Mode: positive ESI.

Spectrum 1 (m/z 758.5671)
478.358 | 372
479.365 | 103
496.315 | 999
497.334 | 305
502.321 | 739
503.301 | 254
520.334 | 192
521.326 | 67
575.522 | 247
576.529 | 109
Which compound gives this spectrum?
Best ion formula, uncertain: C42H81NO8P+. A better scan would help confirm this. It comes off at 13.5 min.
Assigned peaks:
521.326 = C26H50O8P+
479.365 = C29H52O3P+

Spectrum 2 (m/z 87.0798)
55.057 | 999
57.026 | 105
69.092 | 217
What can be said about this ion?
Best ion formula, uncertain: C5H11O+. A better scan would help confirm this. Some main peaks are unassigned, so the spectrum may be mixed. It comes off at 13.5 min.

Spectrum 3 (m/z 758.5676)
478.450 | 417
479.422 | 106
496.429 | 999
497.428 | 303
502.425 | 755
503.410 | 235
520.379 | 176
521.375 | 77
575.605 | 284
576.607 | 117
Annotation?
Likely the lipid PC 34:2 (C42H80NO8P, [M+H]+). A better scan would help confirm this. It comes off at 13.5 min.
Assigned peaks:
520.379 = C27H55NO6P+
503.410 = C32H55O4+
502.425 = C32H56NO3+
479.422 = C27H60O4P+

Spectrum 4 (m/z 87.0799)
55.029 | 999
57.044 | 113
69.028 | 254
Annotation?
Ion formula C5H11O+; adduct and structure open. A better scan would help confirm this. Some main peaks are unassigned, so the spectrum may be mixed. It comes off at 13.5 min.

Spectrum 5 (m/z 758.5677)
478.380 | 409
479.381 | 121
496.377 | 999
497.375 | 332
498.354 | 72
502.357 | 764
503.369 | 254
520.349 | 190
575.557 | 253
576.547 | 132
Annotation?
Best ion formula, uncertain: C42H81NO8P+. A better scan would help confirm this. It comes off at 13.5 min.
Assigned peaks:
575.557 = C35H76O3P+
498.354 = C24H53NO7P+
497.375 = C29H54O4P+
496.377 = C25H55NO6P+

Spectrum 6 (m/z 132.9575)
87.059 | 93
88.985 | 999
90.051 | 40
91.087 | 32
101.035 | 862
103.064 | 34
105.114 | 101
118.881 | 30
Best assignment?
Reads as inorganic or metal-containing ion. A better scan would help confirm this. It comes off at 13.5 min.

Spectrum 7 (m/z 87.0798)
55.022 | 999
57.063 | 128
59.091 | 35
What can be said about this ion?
Best ion formula, uncertain: C5H11O+. A better scan would help confirm this. Some main peaks are unassigned, so the spectrum may be mixed. It comes off at 13.5 min.

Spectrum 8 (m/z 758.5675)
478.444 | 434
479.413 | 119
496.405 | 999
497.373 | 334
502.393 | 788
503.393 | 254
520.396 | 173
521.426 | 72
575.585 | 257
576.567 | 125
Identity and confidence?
Best ion formula, uncertain: C42H81NO8P+. A better scan would help confirm this. It comes off at 13.5 min.

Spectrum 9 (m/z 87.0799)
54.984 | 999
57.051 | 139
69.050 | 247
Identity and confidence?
Ion formula C5H11O+; adduct and structure open. A better scan would help confirm this. Some main peaks are unassigned, so the spectrum may be mixed. It comes off at 13.5 min.

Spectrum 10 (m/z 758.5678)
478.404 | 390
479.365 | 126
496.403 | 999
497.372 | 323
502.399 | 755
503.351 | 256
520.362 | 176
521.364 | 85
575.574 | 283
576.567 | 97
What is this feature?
A weak lead: PC 34:2, C42H80NO8P, [M+H]+. A better scan would help confirm this. It comes off at 13.5 min.
Assigned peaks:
575.574 = C39H75O2+
503.351 = C27H52O6P+
502.399 = C28H57NO4P+
497.372 = C29H54O4P+
496.403 = C29H54NO5+
479.365 = C29H52O3P+
478.404 = C26H57NO4P+

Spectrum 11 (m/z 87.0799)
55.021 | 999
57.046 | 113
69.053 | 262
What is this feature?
Best ion formula, uncertain: C5H11O+. A better scan would help confirm this. Some main peaks are unassigned, so the spectrum may be mixed. It comes off at 13.6 min.

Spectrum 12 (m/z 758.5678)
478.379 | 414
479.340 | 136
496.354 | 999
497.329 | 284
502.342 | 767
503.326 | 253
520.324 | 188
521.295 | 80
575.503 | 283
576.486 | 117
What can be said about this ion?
A weak lead: PC 34:2, C42H80NO8P, [M+H]+. A better scan would help confirm this. It comes off at 13.6 min.
Assigned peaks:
575.503 = C37H67O4+
496.354 = C28H51NO4P+

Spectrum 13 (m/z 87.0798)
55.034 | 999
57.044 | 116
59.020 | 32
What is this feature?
Best ion formula, uncertain: C5H11O+. A better scan would help confirm this. Some main peaks are unassigned, so the spectrum may be mixed. It comes off at 13.6 min.

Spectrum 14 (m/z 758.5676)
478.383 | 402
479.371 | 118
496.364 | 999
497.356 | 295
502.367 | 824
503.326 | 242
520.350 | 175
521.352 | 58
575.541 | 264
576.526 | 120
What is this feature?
Best ion formula, uncertain: C42H81NO8P+. A better scan would help confirm this. It comes off at 13.6 min.
Assigned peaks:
575.541 = C38H71O3+
502.367 = C27H53NO5P+
497.356 = C25H54O7P+
479.371 = C29H51O5+

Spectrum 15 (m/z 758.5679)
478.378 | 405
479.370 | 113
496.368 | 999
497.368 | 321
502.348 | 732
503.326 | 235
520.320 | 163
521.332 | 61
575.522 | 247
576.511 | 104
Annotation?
A weak lead: PC 34:2, C42H80NO8P, [M+H]+. A better scan would help confirm this. It comes off at 13.6 min.
Assigned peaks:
502.348 = C23H53NO8P+
479.370 = C29H51O5+

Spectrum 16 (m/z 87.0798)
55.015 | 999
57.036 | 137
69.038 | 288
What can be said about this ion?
Best ion formula, uncertain: C5H11O+. A better scan would help confirm this. Some main peaks are unassigned, so the spectrum may be mixed. It comes off at 13.6 min.

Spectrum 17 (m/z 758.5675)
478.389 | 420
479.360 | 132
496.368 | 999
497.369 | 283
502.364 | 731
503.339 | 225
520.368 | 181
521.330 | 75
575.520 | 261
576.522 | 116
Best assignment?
A weak lead: PC 34:2, C42H80NO8P, [M+H]+. A better scan would help confirm this. It comes off at 13.6 min.
Assigned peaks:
502.364 = C27H53NO5P+
478.389 = C29H52NO4+

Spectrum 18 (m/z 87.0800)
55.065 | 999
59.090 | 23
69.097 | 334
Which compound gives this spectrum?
Best ion formula, uncertain: C5H11O+. A better scan would help confirm this. Some main peaks are unassigned, so the spectrum may be mixed. It comes off at 13.6 min.

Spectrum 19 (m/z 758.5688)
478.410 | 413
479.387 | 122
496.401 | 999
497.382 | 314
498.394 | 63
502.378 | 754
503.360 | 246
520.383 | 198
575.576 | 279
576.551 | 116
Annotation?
Best ion formula, uncertain: C42H81NO8P+. A better scan would help confirm this. It comes off at 13.6 min.
Assigned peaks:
575.576 = C39H75O2+
498.394 = C25H57NO6P+
496.401 = C29H54NO5+
479.387 = C26H56O5P+

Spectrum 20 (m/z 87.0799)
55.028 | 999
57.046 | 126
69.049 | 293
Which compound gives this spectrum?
Best ion formula, uncertain: C5H11O+. A better scan would help confirm this. Some main peaks are unassigned, so the spectrum may be mixed. It comes off at 13.6 min.

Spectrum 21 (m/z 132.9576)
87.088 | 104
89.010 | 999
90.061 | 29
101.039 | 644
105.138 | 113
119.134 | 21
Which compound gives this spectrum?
Reads as inorganic or metal-containing ion. A better scan would help confirm this. It comes off at 13.6 min.

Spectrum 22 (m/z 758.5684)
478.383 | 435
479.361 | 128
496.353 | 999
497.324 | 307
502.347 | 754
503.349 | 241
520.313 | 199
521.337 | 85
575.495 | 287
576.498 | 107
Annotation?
Best ion formula, uncertain: C42H81NO8P+. A better scan would help confirm this. It comes off at 13.6 min.
Assigned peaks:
502.347 = C23H53NO8P+
497.324 = C24H50O8P+
496.353 = C28H51NO4P+

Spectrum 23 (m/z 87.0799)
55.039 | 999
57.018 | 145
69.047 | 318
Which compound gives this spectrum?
Best ion formula, uncertain: C5H11O+. A better scan would help confirm this. Some main peaks are unassigned, so the spectrum may be mixed. It comes off at 13.6 min.

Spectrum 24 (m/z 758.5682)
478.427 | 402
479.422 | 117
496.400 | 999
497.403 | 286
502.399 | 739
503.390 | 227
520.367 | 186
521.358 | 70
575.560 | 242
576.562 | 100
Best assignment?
Best ion formula, uncertain: C42H81NO8P+. A better scan would help confirm this. It comes off at 13.7 min.
Assigned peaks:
521.358 = C27H54O7P+
502.399 = C28H57NO4P+
496.400 = C29H54NO5+
479.422 = C27H60O4P+
478.427 = C30H56NO3+

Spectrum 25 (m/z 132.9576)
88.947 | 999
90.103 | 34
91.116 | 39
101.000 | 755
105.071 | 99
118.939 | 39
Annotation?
Reads as inorganic or metal-containing ion. A better scan would help confirm this. It comes off at 13.7 min.

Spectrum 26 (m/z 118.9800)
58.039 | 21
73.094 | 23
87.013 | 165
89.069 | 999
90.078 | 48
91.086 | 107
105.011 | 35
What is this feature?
Reads as inorganic or metal-containing ion. A better scan would help confirm this. It comes off at 13.7 min.

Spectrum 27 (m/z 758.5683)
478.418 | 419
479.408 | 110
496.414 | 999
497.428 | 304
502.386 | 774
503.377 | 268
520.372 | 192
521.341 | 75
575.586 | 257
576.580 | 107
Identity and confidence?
Best ion formula, uncertain: C42H81NO8P+. A better scan would help confirm this. It comes off at 13.7 min.
Assigned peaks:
520.372 = C27H55NO6P+
496.414 = C26H59NO5P+
479.408 = C30H55O4+

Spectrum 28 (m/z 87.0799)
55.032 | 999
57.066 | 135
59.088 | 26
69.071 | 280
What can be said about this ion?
Ion formula C5H11O+; adduct and structure open. A better scan would help confirm this. Some main peaks are unassigned, so the spectrum may be mixed. It comes off at 13.7 min.

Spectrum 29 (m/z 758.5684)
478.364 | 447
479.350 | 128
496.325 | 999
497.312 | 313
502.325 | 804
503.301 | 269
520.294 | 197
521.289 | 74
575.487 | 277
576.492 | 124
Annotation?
Best ion formula, uncertain: C42H81NO8P+. A better scan would help confirm this. It comes off at 13.7 min.

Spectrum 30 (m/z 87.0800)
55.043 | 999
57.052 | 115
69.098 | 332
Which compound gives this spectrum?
Best ion formula, uncertain: C5H11O+. A better scan would help confirm this. Some main peaks are unassigned, so the spectrum may be mixed. It comes off at 13.7 min.

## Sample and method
Organism or sample type: Homo sapiens
Acquired on: LTQ Orbitrap Velos (Thermo Scientific)
Study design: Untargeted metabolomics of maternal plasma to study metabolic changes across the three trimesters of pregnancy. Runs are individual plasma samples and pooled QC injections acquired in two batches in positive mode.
Material: maternal plasma
Study: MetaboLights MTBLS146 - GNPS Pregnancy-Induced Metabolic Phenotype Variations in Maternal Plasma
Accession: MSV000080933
